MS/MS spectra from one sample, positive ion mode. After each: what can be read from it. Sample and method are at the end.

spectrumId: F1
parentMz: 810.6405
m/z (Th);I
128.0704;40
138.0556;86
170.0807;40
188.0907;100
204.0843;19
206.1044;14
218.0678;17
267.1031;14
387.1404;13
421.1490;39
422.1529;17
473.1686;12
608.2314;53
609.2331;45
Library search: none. Formula: undetermined. Low-mass fragments fit 138.0556 C7H8NO2+, 128.0704 C6H10NO2+. Elutes at 124 s.

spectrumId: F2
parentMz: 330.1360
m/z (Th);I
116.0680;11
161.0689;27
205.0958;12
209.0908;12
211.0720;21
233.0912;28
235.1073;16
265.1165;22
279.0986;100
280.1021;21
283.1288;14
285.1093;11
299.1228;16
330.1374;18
Likely calcium adduct ion: CaC9H28N3O5S+. Confidence 0.58. Elutes at 135 s.

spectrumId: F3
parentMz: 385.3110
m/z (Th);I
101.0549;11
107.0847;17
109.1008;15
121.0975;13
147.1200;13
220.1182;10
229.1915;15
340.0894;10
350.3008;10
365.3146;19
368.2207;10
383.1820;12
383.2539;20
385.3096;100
Best ion formula, uncertain: C26H41O2+. This scan alone may not settle the call. Elutes at 273 s.

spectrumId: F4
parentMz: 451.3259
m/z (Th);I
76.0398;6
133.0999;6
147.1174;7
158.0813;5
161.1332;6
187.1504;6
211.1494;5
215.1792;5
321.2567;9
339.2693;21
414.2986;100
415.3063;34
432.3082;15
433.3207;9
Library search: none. Formula candidates: C23H47O8+, score 0.21. Precursor loses 2 H2O to 415.3063. Low-mass fragments fit 161.1332 C12H17+, 147.1174 C11H15+, 76.0398 C2H6NO2+. Elutes at 268 s.

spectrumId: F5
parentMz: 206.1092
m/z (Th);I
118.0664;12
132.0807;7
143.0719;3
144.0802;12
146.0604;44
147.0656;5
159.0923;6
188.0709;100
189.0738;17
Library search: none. Formula: undetermined. Elutes at 95 s.

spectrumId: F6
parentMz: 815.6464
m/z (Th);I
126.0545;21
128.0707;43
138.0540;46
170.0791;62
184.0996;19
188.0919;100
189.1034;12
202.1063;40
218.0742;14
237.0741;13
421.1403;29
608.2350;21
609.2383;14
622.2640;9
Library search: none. Formula: undetermined. Low-mass fragments fit 128.0707 C6H10NO2+. Elutes at 130 s.

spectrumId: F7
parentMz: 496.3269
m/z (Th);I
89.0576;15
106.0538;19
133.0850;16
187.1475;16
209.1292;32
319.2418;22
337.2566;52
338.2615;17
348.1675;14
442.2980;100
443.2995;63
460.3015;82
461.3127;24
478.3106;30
Composition C27H46NO7+; not identified further. Elutes at 246 s.

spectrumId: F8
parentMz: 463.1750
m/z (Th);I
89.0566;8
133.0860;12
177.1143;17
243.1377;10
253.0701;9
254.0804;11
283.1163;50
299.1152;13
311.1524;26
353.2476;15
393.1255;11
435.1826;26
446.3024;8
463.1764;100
Best ion formula, uncertain: C20H27N6O5S+. This scan alone may not settle the call. Confidence 0.72. Elutes at 237 s.
Candidates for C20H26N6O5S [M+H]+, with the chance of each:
CCCc1nc(C)c2c(=O)[nH]c(-c3cc(S(=O)(=O)NCCNC=O)ccc3OCC)nn12 (in silico) 0.13
other 0.87

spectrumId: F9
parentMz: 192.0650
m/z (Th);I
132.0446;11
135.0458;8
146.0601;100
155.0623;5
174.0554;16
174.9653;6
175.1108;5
[M+H]+ of C10H9NO3, probably (2-oxo-2,3-dihydro-1H-indol-3-yl)acetic acid, O=C(O)CC1C(O)=Nc2ccccc21. Confidence 0.76. Elutes at 117 s.
Candidates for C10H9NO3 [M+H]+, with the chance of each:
(2-oxo-2,3-dihydro-1H-indol-3-yl)acetic acid, O=C(O)CC1C(O)=Nc2ccccc21 0.76
4-hydroxy-1,2-dihydroquinoline-2-carboxylic acid, O=C(O)C1C=C(O)c2ccccc2N1 0.03
other 0.21

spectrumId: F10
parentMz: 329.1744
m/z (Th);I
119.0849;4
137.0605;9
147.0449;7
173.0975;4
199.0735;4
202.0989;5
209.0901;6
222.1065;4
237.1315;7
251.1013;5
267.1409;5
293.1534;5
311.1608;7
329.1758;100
Best ion formula, uncertain: C20H25O4+. Elutes at 228 s.

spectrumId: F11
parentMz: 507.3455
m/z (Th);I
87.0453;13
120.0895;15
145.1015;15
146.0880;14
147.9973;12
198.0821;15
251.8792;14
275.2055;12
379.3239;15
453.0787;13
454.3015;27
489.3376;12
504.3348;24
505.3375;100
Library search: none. Formula: undetermined. Low-mass fragments fit 145.1015 C11H13+. Elutes at 267 s.

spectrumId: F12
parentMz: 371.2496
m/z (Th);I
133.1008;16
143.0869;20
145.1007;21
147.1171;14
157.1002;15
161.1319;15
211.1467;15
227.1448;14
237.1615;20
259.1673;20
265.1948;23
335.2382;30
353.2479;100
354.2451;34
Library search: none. Formula: undetermined. Low-mass fragments fit 147.1171 C11H15+. Elutes at 276 s.

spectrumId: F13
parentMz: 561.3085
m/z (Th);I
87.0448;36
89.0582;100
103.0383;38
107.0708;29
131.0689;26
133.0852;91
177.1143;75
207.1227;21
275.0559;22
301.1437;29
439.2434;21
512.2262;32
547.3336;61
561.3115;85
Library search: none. Formula: undetermined. Low-mass fragments fit 107.0708 C4H11O3+. Elutes at 176 s.

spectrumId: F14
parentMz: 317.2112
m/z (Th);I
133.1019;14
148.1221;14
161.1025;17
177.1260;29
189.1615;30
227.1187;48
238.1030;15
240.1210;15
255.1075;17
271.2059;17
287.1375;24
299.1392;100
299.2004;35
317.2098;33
Best ion formula, uncertain: C20H29O3+. Some main peaks are unassigned, so the spectrum may be mixed. Elutes at 236 s.

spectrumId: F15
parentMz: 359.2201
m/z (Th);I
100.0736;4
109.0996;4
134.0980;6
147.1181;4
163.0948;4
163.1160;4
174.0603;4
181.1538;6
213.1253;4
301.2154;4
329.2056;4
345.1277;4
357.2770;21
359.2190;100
Best ion formula, uncertain: C20H32NaO4+. Another ion of the same compound would help confirm this. Elutes at 292 s.

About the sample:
Sample origin: Homo sapiens
Mass spectrometer: maXis impact HD
Preparation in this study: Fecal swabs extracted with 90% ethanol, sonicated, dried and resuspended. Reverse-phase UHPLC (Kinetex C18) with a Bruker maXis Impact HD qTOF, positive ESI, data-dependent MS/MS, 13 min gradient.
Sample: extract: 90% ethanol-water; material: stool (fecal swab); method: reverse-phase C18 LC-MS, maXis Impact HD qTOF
Project: American Gut Phase 1 - Metabolomics
